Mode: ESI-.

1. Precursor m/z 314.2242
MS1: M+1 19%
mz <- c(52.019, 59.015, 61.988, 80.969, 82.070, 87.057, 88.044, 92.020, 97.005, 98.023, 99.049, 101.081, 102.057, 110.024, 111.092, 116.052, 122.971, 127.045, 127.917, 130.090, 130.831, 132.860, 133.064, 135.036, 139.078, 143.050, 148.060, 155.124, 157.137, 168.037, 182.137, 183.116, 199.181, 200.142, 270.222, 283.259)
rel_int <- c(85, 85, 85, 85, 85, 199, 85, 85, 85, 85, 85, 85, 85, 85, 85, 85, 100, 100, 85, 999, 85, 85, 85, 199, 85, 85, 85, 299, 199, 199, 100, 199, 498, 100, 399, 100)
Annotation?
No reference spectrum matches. Formula: undetermined. Fragments with one fitting formula: 116.052 C8H6N-, 102.057 C4H8NO2-, 87.057 C3H7N2O-, 59.015 C2H3O2-, 52.019 C3H2N-. It comes off at 3.5 min.

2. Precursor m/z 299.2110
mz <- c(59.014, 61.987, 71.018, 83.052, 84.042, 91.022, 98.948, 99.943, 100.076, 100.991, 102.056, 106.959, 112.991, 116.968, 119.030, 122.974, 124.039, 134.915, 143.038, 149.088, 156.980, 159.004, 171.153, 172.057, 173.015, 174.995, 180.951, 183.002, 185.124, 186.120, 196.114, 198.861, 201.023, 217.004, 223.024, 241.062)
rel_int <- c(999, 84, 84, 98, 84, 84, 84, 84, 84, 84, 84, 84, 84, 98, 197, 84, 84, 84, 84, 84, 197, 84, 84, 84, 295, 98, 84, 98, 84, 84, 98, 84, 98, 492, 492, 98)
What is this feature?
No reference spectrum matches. Formula: undetermined. Fragments with one fitting formula: 171.153 C9H19N2O-, 102.056 C4H8NO2-, 59.014 C2H3O2-. The spectrum may be mixed. It comes off at 3.4 min.

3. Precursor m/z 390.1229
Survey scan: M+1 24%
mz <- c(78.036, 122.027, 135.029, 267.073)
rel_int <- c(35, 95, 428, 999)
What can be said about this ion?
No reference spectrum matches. Formula: undetermined. It comes off at 3.4 min.

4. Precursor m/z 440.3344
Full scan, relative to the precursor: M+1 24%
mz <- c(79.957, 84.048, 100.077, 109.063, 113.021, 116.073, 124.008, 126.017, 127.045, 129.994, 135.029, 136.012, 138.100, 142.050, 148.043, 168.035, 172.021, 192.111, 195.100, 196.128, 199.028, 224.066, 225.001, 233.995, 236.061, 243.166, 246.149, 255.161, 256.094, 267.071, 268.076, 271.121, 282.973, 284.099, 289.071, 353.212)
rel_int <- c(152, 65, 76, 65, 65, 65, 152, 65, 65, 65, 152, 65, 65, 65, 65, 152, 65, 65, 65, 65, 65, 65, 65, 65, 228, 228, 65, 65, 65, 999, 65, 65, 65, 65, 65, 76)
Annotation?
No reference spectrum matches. Formula: undetermined. Fragments with one fitting formula: 116.073 C5H10NO2-, 84.048 C4H6NO-. It comes off at 3.5 min.

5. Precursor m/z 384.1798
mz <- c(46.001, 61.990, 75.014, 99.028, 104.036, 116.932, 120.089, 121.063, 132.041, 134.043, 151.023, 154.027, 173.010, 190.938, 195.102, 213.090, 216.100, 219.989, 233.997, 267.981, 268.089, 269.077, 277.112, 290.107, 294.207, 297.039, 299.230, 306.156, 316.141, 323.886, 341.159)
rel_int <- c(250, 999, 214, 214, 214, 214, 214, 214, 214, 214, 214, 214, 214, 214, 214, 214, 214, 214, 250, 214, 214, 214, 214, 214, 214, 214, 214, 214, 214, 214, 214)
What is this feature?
Peaks explained: 277.112 C15H17O5-, 195.102 C11H15O3-, 104.036 C3H6NO3-. Ion formula probably C22H26NO5-. Some main peaks are unassigned, so the spectrum may be mixed. It comes off at 3.4 min.

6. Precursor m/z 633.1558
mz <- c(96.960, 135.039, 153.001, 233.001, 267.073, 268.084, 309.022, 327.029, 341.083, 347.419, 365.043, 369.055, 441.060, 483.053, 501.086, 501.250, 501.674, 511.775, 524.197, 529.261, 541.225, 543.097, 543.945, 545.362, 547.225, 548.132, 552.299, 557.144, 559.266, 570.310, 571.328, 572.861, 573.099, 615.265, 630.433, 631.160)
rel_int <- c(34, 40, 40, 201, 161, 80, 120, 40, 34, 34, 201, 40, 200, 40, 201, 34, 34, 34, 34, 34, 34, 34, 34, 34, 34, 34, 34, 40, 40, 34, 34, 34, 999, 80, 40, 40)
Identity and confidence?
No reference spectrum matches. Ranked ion formulas (unconfirmed): C28H29N2O15- 0.13. It comes off at 3.4 min.

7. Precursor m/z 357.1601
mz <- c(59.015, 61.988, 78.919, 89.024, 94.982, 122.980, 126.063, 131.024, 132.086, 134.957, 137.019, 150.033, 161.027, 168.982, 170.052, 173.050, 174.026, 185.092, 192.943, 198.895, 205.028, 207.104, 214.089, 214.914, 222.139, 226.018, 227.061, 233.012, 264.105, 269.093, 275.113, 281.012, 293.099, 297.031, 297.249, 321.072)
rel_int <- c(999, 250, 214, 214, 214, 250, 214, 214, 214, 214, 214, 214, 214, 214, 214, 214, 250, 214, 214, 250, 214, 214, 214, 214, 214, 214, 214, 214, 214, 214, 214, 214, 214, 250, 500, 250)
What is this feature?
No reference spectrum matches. Formula: undetermined. Fragments with one fitting formula: 89.024 C3H5O3-, 59.015 C2H3O2-. It comes off at 3.4 min.

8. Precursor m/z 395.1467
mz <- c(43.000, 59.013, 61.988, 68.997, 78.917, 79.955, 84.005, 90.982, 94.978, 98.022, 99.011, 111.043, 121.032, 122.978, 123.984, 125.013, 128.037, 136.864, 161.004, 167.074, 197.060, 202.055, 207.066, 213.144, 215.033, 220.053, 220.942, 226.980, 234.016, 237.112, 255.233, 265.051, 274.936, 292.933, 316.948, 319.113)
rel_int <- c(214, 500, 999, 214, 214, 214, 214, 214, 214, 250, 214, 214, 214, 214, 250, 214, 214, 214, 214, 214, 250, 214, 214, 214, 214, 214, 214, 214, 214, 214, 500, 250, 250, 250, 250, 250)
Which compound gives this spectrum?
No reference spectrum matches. Formula: undetermined. Fragments with one fitting formula: 128.037 C5H6NO3-, 99.011 C4H3O3-, 59.013 C2H3O2-. It comes off at 3.4 min.

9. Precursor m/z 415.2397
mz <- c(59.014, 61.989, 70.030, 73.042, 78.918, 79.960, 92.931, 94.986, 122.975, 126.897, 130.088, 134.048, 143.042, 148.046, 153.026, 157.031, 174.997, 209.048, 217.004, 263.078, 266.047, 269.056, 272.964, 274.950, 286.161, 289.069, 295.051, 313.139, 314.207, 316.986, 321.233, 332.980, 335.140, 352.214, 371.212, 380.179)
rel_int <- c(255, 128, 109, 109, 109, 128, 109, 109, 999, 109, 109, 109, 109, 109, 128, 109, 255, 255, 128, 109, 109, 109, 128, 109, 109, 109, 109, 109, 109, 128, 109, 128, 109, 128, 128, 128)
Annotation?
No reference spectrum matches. Formula: undetermined. Fragments with one fitting formula: 73.042 C2H5N2O-, 70.030 C3H4NO-, 59.014 C2H3O2-. It comes off at 3.4 min.

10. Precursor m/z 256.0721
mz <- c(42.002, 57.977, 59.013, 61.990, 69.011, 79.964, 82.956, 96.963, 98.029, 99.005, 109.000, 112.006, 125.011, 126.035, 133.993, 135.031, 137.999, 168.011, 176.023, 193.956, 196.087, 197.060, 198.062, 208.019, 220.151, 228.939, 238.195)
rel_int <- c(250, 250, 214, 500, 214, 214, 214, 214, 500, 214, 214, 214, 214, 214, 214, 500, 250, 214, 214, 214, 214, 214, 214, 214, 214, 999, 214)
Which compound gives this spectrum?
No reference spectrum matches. Formula: undetermined. Fragments with one fitting formula: 112.006 C4H2NO3-, 69.011 C2HN2O-, 59.013 C2H3O2-. It comes off at 3.4 min.

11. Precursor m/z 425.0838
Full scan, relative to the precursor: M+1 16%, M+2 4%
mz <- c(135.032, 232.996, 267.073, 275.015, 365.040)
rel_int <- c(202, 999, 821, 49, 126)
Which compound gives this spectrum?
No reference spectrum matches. Ranked ion formulas (unconfirmed): C18H21N2O6S2- 0.09. It comes off at 3.4 min.

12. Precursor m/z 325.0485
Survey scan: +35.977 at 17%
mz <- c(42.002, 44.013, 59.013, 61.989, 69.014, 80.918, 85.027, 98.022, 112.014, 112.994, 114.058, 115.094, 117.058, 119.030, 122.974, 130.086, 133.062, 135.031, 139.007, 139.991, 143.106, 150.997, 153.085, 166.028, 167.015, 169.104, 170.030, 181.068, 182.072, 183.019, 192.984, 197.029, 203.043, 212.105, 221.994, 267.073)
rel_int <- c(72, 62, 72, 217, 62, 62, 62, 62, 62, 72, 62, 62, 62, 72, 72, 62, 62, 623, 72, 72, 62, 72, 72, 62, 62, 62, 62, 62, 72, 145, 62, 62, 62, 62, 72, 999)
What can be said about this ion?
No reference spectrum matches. Formula: undetermined. Fragments with one fitting formula: 169.104 C13H13-, 114.058 C5H8NO2-, 59.013 C2H3O2-. It comes off at 3.5 min.

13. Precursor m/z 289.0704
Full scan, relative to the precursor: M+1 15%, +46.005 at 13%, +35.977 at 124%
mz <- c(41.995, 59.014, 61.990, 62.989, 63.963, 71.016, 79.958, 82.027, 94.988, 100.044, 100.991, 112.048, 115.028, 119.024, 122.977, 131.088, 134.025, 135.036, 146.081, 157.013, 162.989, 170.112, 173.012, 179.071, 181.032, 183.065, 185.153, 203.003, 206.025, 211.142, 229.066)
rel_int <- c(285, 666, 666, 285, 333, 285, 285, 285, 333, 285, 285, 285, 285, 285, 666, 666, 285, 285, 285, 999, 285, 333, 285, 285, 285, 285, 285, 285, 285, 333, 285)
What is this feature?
Fragments: 71.016 C3H3O2-, 59.014 C2H3O2-. Ion formula probably C15H13O6-. Some main peaks are unassigned, so the spectrum may be mixed. It comes off at 3.4 min.

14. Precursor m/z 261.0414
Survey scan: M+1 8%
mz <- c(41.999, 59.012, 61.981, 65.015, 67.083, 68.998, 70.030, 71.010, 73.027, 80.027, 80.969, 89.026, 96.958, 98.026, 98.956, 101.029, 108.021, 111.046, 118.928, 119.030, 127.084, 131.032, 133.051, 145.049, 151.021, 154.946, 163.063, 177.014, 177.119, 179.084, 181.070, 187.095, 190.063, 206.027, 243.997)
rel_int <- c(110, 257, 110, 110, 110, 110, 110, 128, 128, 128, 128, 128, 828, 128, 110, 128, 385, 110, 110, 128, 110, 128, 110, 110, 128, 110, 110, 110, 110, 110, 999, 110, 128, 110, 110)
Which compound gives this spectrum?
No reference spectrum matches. Formula: undetermined. Fragments with one fitting formula: 98.026 C4H4NO2-, 70.030 C3H4NO-. It comes off at 3.4 min.

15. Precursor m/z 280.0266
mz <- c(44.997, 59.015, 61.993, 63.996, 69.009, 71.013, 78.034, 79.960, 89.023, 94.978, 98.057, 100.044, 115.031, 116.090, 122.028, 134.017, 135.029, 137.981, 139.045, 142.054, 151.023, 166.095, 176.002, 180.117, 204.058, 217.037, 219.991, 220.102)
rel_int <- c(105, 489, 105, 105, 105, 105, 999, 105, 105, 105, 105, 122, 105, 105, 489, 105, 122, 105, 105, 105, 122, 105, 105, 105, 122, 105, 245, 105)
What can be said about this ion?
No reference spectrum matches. Formula: undetermined. Fragments with one fitting formula: 71.013 C3H3O2-, 69.009 C2HN2O-, 59.015 C2H3O2-. It comes off at 3.5 min.

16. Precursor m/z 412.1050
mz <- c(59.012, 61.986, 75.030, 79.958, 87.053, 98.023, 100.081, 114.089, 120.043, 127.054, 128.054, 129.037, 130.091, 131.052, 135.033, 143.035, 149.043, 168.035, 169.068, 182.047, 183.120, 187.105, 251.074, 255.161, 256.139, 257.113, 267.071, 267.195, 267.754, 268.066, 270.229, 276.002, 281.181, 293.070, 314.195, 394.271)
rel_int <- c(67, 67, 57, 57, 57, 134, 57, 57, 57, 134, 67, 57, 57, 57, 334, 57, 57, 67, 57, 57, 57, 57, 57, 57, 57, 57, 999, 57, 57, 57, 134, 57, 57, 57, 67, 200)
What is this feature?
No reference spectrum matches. Ranked ion formulas (unconfirmed): C18H18F3N3O3P- 0.09. It comes off at 3.5 min.

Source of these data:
Species: Haliotis discus hannai
Instrument: ABI Sciex 5600 TripleTOF
Study design: Juvenile Pacific abalone were acclimated at 10 °C or 30 °C for 62 days, then exposed to acute 31 °C heat stress. Hepatopancreas metabolomes were compared before and after heat exposure to study metabolic adaptation to heat.
Sample metadata: acclimation: 30 °C for 62 days; treatment: 31 °C acute heat for 3 hours; method: negative ion mode, HILIC; material: hepatopancreas; heat exposure: group H exposure to 31°C for 3hours
Project: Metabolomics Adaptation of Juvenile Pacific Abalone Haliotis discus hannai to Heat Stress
